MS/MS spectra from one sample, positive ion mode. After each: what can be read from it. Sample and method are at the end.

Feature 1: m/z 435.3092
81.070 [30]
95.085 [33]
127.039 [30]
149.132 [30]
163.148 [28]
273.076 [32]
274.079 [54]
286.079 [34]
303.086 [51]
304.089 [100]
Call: Composition C26H43O5+; not identified further. Likely class: Prenol lipids. A better scan would help confirm this. Estimated probability 0.92. Retention time: 5.0 min.
Annotated peaks: 81.070 C6H9+ | 95.085 C7H11+ | 127.039 C6H7O3+ | 149.132 C11H17+ | 163.148 C12H19+

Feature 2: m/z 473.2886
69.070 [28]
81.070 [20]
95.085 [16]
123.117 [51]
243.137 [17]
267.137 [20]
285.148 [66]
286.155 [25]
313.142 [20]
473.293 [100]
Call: Tentative formulas, best first: C28H41O6+ (94% of fragment height). If C28H41O6+: fragments: 313.142 C19H21O4+, 285.148 C18H21O3+, 267.137 C18H19O2+, 243.137 C16H19O2+, 123.117 C9H15+, 95.085 C7H11+, 81.070 C6H9+, 69.070 C5H9+. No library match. Retention time: 4.9 min.

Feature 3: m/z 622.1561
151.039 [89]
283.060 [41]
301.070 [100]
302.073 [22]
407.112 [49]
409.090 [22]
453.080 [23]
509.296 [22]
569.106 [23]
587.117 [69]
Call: Likely formula C31H24O13 ([M+NH4]+, ion C31H28NO13+). Estimated probability 0.75. Retention time: 5.1 min.
Annotated peaks: 151.039 C8H7O3+ | 283.060 C16H11O5+ | 301.070 C16H13O6+ | 407.112 C23H19O7+ | 409.090 C22H17O8+ | 453.080 C23H17O10+ loss of C8H11NO3 | 569.106 C31H21O11+ loss of 2 H2O + NH3 | 587.117 C31H23O12+ loss of H2O + NH3

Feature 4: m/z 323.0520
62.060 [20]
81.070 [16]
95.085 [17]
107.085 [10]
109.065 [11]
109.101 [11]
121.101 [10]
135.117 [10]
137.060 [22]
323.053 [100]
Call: Ion formula probably C16H12NaO6+. Another ion of the same compound would help confirm this. Retention time: 5.1 min.

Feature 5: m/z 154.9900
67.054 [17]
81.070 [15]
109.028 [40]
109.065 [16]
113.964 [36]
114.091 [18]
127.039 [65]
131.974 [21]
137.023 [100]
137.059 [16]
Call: Reads as iron adduct ion (FeC4H7N2O+). A better scan would help confirm this. Estimated probability 0.91. Retention time: 5.0 min.

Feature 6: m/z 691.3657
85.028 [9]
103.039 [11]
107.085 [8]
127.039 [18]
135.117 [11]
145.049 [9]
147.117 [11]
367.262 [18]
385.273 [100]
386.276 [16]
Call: Mass differences fit C12H20O10 to 367.262. Fragments with one fitting formula: 147.117 C11H15+, 145.049 C6H9O4+, 135.117 C10H15+, 127.039 C6H7O3+, 107.085 C8H11+, 103.039 C4H7O3+, 85.028 C4H5O2+. Tentative formulas, best first: C37H55O12+ (94% of fragment height). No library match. Retention time: 5.1 min.

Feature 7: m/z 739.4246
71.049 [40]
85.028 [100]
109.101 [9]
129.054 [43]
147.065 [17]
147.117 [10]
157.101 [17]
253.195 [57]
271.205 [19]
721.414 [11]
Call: Tentatively CC1OC(OC2C(OC3CCC4(C)C(=CCC5C4CCC4(C)C5CC5OC6(CCC(CO)CO6)C(C)C54)C3)OC(CO)C(O)C2O)C(O)C(O)C1O or a related isomer (C39H62O13, [M+H]+). Estimated probability 0.52. Retention time: 5.0 min.
Annotated peaks: 71.049 C4H7O+ | 85.028 C4H5O2+ | 109.101 C8H13+ | 129.054 C6H9O3+ | 147.065 C6H11O4+ | 147.117 C11H15+ | 157.101 C12H13+ | 253.195 C19H25+ | 271.205 C19H27O+ | 721.414 C39H61O12+ loss of H2O

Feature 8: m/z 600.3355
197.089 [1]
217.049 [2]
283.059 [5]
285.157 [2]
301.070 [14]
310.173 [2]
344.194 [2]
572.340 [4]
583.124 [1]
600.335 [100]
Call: Tentatively destruxin A, C=CCC1OC(=O)CCNC(=O)C(C)N(C)C(=O)C(C(C)C)N(C)C(=O)C(C(C)CC)NC(=O)C2CCCN2C1=O or a related isomer (C29H47N5O7, [M+Na]+). Likely class: Peptidomimetics. Estimated probability 0.59. Retention time: 5.0 min.
Annotated peaks: 197.089 C7H14N2NaO3+ | 285.157 C15H22N2NaO2+ | 310.173 C13H25N3NaO4+ | 572.340 C28H47N5NaO6+ loss of CO | 600.335 precursor
Structure candidates for C29H47N5O7 [M+Na]+, most likely first: destruxin A, C=CCC1OC(=O)CCNC(=O)C(C)N(C)C(=O)C(C(C)C)N(C)C(=O)C(C(C)CC)NC(=O)C2CCCN2C1=O (0.59) | Trichodestruxin A, C=CCC1OC(=O)CCNC(=O)C(C)N(C)C(=O)C(C(C)C)N(C)C(=O)C(C(C)C)NC(=O)C2C(C)CCN2C1=O (0.09) | CC(C)CC1OC(=O)CCNC(=O)C(C)N(C)C(=O)C(C(C)C)N(C)C(=O)C(C(C)C)NC(=O)C2C=CCN2C1=O (in silico) (0.03) | not listed (0.29)

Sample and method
Sample origin: Alternaria
MS platform: Q Exactive
Method: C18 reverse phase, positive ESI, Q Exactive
Extract: ethyl acetate
Material: fungal culture extract
Time: 3 weeks
Title: Chemical and Genetic Fungal Diversity
